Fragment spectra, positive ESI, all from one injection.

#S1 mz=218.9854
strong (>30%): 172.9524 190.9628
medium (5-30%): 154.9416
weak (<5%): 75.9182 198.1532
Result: Likely inorganic or metal-containing ion. Confidence 0.80. Elutes at 2134 s.

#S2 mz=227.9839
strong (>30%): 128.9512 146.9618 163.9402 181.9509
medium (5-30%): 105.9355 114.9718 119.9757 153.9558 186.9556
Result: Likely inorganic or metal-containing ion. Confidence 0.80. Elutes at 2134 s.

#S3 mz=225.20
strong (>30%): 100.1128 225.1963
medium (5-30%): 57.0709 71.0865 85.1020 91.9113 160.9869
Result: Not annotated. Elutes at 2134 s.

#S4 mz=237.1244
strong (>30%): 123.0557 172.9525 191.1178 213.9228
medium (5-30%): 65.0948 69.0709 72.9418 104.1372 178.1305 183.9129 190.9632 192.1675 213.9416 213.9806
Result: Fragments with one fitting formula: 69.0709 C5H9+. Elutes at 2136 s.

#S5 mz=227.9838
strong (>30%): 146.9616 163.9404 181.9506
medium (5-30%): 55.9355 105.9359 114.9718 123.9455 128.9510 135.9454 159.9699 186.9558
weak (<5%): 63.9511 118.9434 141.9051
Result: Likely inorganic or metal-containing ion. Confidence 0.80. Elutes at 2136 s.

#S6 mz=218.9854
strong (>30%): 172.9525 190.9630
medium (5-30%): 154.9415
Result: Likely inorganic or metal-containing ion. Confidence 0.80. Elutes at 2137 s.

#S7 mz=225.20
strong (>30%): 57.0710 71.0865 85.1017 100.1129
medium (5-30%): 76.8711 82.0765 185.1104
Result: No annotation. Elutes at 2137 s.

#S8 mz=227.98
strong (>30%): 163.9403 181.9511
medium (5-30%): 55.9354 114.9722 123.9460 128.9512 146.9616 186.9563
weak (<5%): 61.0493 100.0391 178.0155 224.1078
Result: Likely inorganic or metal-containing ion. Confidence 0.80. Elutes at 2137 s.

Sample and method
Organism: Streptomyces coelicolor
Mass spectrometer: Diones UltiMate 3000
Preparation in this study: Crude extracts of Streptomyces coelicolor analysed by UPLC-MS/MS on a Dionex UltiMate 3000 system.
Data set: Streptomyces data August 2019
Tags: Streptomyces
